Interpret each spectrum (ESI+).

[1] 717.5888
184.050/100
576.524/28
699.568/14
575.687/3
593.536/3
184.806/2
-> Tentative composition C40H82N2O6P+. Estimated probability 0.80. Observed at 19.3 min.

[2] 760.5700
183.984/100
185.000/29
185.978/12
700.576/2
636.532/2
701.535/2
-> Tentative composition C45H78NO8+. This scan alone may not settle the call. Some main peaks are unassigned, so the spectrum may be mixed. Observed at 19.3 min.

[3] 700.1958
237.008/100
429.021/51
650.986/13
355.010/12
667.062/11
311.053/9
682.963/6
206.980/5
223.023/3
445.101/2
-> Likely siloxane background ion. This scan alone may not settle the call. Estimated probability 0.93. Observed at 19.4 min.

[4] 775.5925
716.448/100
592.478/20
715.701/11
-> Tentative composition C42H84N2O8P+. This scan alone may not settle the call. Some main peaks are unassigned, so the spectrum may be mixed. Observed at 19.4 min.

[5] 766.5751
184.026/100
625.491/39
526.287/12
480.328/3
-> Tentative composition C44H81NO7P+. This scan alone may not settle the call. Some main peaks are unassigned, so the spectrum may be mixed. Observed at 19.6 min.

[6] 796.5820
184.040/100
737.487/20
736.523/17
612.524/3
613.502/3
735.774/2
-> Tentative composition C45H83NO8P+. This scan alone may not settle the call. Observed at 19.7 min.

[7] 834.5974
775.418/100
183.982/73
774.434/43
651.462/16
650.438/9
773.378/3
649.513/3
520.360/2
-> Tentative composition C48H85NO8P+. This scan alone may not settle the call. Some main peaks are unassigned, so the spectrum may be mixed. Observed at 19.8 min.

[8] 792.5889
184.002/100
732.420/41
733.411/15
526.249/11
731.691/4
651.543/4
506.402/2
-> A weak lead: PC 38:4, C46H84NO8P, [M+H-H2O]+. This scan alone may not settle the call. Estimated probability 0.64. Observed at 19.9 min.

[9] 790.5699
731.499/100 = C41H73NaO7P+ (loss of C3H9N)
607.506/74
146.982/52 = C2H5NaO4P+
585.524/29 = C39H69O3+
790.571/6 = C44H82NNaO7P+ (precursor)
237.079/4
184.073/2
-> Ion C44H82NNaO7P+, likely [M+Na]+ of C44H82NO7P; structure open. Estimated probability 0.75. Observed at 19.9 min.

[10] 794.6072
184.013/100
735.514/93
611.507/21 = C43H65NO+•
734.693/8
184.833/3
-> A weak lead: PC 38:3, C46H86NO8P, [M+H-H2O]+. This scan alone may not settle the call. Estimated probability 0.66. Observed at 20.0 min.

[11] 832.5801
649.517/100
146.982/58 = C2H5NaO4P+
627.534/30
773.509/21 = C43H75NaO8P+ (loss of C3H9N)
832.583/6 = C46H84NNaO8P+ (precursor)
517.269/5 = C27H43NaO6P+
-> A weak lead: PC 38:4, C46H84NO8P, [M+Na]+. Estimated probability 0.50. Observed at 20.1 min.

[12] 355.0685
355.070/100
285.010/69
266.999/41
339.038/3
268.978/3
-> Likely siloxane background ion. Estimated probability 0.95. Observed at 20.3 min.

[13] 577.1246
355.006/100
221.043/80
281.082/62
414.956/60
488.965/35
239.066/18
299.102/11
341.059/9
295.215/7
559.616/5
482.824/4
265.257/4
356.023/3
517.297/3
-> Likely siloxane background ion. This scan alone may not settle the call. Estimated probability 0.93. Observed at 20.3 min.

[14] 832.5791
649.517/100
146.982/44 = C2H5NaO4P+
627.535/17 = C41H71O4+
773.509/15 = C43H75NaO8P+ (loss of C3H9N)
341.305/8 = C21H41O3+
489.237/5 = C25H39NaO6P+
832.584/4 = C46H84NNaO8P+ (precursor)
469.268/2
-> A weak lead: PC 38:4, C46H84NO8P, [M+Na]+. Estimated probability 0.50. Observed at 20.6 min.

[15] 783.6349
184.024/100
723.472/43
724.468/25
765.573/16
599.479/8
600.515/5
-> Tentative composition C45H88N2O6P+. This scan alone may not settle the call. Observed at 20.7 min.

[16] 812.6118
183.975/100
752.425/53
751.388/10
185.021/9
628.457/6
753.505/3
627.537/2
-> Tentative composition C46H87NO8P+. This scan alone may not settle the call. Observed at 20.9 min.

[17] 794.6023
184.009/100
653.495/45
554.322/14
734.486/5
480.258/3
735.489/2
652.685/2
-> Tentative composition C46H85NO7P+. This scan alone may not settle the call. Observed at 21.0 min.

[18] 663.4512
608.398/100 = C38H57O4P+•
607.617/27
552.340/19
551.372/6
609.062/2
-> Likely Tris(2,4-di-tert-butylphenyl)phosphate, CC(C)(C)c1ccc(OP(=O)(Oc2ccc(C(C)(C)C)cc2C(C)(C)C)Oc2ccc(C(C)(C)C)cc2C(C)(C)C)c(C(C)(C)C)c1 (C42H63O4P, [M+H]+). Likely class: Organic phosphoric acids and derivatives. This scan alone may not settle the call. Estimated probability 0.78. Observed at 21.0 min.
Chance of each structure for C42H63O4P [M+H]+: Tris(2,4-di-tert-butylphenyl)phosphate, CC(C)(C)c1ccc(OP(=O)(Oc2ccc(C(C)(C)C)cc2C(C)(C)C)Oc2ccc(C(C)(C)C)cc2C(C)(C)C)c(C(C)(C)C)c1 (0.78); not listed (0.22)

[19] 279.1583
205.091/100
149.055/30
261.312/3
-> Tentative composition C16H23O4+. Some main peaks are unassigned, so the spectrum may be mixed. Observed at 21.1 min.

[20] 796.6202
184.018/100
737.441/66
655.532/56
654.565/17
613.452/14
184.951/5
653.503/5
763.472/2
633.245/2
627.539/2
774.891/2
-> Tentative composition C46H87NO7P+. This scan alone may not settle the call. Some main peaks are unassigned, so the spectrum may be mixed. Observed at 21.1 min.

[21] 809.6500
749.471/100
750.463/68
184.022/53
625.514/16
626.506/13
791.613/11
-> Tentative composition C47H90N2O6P+. This scan alone may not settle the call. Some main peaks are unassigned, so the spectrum may be mixed. Observed at 21.1 min.

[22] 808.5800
625.517/100
749.509/70 = C41H75NaO8P+ (loss of C3H9N)
146.982/54 = C2H5NaO4P+
808.583/47 = C44H84NNaO8P+ (precursor)
603.535/31 = C39H71O4+
184.073/12
465.238/3
-> Tentative composition C44H84NNaO8P+. Estimated probability 0.64. Observed at 21.1 min.

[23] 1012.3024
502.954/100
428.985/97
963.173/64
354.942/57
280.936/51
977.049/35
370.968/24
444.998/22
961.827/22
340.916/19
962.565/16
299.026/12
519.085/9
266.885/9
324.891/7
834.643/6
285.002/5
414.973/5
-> Likely siloxane background ion. This scan alone may not settle the call. Estimated probability 0.93. Observed at 21.5 min.

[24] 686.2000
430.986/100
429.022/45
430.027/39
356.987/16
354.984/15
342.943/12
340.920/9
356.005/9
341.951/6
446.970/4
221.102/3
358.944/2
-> Likely siloxane background ion. This scan alone may not settle the call. Estimated probability 0.93. Observed at 21.5 min.

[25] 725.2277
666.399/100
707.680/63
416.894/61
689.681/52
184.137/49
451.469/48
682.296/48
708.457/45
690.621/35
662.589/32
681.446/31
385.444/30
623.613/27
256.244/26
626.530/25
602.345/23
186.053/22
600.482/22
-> Tentative composition C33H41O18+. This scan alone may not settle the call. Some main peaks are unassigned, so the spectrum may be mixed. Observed at 21.6 min.

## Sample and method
Instrument: LTQ Velos ETD
Method: LC-MS/MS lipidomics, positive mode
Run type: pooled QC
Dataset: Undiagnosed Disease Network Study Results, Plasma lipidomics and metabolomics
